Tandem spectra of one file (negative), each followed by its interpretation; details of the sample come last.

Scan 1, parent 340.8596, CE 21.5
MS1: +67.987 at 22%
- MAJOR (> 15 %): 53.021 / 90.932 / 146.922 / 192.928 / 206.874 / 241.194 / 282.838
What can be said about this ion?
Likely inorganic or metal-containing ion. It comes off at 6.4 min.

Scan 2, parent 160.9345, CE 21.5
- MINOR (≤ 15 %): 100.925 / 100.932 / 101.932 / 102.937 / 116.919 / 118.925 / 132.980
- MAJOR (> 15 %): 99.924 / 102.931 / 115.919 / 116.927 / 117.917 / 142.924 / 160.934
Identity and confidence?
Likely inorganic or metal-containing ion. The spectrum may be mixed. It comes off at 6.3 min.

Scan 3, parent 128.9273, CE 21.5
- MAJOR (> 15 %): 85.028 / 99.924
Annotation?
Likely inorganic or metal-containing ion. A better scan would help confirm this. The spectrum may be mixed. It comes off at 6.4 min.

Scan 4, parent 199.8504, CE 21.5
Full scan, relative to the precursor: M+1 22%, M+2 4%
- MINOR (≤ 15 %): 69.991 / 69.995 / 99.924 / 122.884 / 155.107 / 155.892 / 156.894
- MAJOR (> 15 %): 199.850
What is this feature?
Likely inorganic or metal-containing ion. A better scan would help confirm this. It comes off at 6.4 min.

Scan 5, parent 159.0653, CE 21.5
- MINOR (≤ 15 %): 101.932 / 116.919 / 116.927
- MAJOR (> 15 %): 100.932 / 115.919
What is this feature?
Likely inorganic or metal-containing ion. The spectrum may be mixed. It comes off at 6.4 min.

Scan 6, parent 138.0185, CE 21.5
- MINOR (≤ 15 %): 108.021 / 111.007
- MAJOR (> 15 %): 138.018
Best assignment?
Likely inorganic or metal-containing ion. A better scan would help confirm this. It comes off at 6.4 min.

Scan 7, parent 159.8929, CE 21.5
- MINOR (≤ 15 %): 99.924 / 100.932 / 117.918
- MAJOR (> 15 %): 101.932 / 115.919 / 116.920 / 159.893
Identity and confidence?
Likely inorganic or metal-containing ion. The spectrum may be mixed. It comes off at 6.4 min.

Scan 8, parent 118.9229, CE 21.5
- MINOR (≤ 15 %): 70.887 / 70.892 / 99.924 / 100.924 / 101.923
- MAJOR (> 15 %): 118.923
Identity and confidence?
Likely inorganic or metal-containing ion. It comes off at 6.3 min.

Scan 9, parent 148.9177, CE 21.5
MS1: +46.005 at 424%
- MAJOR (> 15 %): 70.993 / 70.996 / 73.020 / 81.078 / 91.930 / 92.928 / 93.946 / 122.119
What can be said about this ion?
Likely inorganic or metal-containing ion. A better scan would help confirm this. It comes off at 6.3 min.

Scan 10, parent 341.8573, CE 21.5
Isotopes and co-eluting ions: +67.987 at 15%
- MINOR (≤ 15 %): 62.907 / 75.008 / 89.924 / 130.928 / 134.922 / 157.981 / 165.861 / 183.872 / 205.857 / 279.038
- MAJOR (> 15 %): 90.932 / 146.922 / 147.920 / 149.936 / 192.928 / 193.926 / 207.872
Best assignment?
Likely inorganic or metal-containing ion. It comes off at 6.4 min.

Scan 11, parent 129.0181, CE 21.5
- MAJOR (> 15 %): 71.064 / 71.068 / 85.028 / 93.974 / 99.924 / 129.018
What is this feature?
Likely inorganic or metal-containing ion. A better scan would help confirm this. The spectrum may be mixed. It comes off at 6.4 min.

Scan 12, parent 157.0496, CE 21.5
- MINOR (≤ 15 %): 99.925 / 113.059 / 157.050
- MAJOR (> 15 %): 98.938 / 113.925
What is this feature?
Likely inorganic or metal-containing ion. The spectrum may be mixed. It comes off at 6.3 min.

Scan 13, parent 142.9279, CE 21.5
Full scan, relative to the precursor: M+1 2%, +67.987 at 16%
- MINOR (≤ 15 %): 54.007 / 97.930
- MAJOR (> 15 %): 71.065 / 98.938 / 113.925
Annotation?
Likely inorganic or metal-containing ion. It comes off at 6.3 min.

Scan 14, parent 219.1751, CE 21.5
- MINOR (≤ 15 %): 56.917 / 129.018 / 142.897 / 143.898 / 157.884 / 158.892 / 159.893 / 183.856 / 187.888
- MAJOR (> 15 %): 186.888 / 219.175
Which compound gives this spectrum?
Likely inorganic or metal-containing ion. The spectrum may be mixed. It comes off at 6.4 min.

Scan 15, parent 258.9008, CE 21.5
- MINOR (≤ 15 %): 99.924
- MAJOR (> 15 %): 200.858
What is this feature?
Likely inorganic or metal-containing ion. A better scan would help confirm this. It comes off at 6.4 min.

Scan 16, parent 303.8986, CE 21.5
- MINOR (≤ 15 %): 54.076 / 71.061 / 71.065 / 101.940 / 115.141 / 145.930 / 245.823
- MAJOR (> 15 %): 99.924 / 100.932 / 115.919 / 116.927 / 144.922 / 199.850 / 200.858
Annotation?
Likely inorganic or metal-containing ion. It comes off at 6.3 min.

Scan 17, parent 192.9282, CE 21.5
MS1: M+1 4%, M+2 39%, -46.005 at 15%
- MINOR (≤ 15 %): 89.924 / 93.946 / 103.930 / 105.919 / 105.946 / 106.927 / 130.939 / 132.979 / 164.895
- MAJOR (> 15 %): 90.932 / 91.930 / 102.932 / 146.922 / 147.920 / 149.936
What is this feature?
Likely inorganic or metal-containing ion. It comes off at 6.3 min.

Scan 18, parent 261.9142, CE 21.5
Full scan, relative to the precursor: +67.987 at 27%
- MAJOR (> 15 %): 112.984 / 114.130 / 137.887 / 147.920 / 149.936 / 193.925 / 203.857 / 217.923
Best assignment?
Likely inorganic or metal-containing ion. It comes off at 6.4 min.

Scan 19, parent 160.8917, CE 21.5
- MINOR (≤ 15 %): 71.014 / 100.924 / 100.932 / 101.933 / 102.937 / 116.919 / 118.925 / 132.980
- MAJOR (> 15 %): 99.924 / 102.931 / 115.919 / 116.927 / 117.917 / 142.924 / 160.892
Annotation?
Likely inorganic or metal-containing ion. The spectrum may be mixed. It comes off at 6.4 min.

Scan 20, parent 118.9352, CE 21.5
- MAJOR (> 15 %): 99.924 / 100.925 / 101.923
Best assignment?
Likely inorganic or metal-containing ion. A better scan would help confirm this. The spectrum may be mixed. It comes off at 6.3 min.

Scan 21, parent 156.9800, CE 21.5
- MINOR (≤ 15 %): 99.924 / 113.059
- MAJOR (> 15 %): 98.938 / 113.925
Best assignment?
Likely inorganic or metal-containing ion. It comes off at 6.3 min.

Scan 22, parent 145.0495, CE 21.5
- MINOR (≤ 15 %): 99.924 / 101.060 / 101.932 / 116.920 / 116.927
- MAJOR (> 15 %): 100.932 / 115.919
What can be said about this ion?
Likely inorganic or metal-containing ion. The spectrum may be mixed. It comes off at 6.4 min.

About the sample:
Sample origin: Solanum lycopersicum
Mass spectrometer: Thermo Q Exactive Plus Orbitrap
Strain: Moneymaker
Extract: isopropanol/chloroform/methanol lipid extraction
Material: roots
Treatment: control (no waterlogging)
Method: C30 reversed phase, negative mode
Sample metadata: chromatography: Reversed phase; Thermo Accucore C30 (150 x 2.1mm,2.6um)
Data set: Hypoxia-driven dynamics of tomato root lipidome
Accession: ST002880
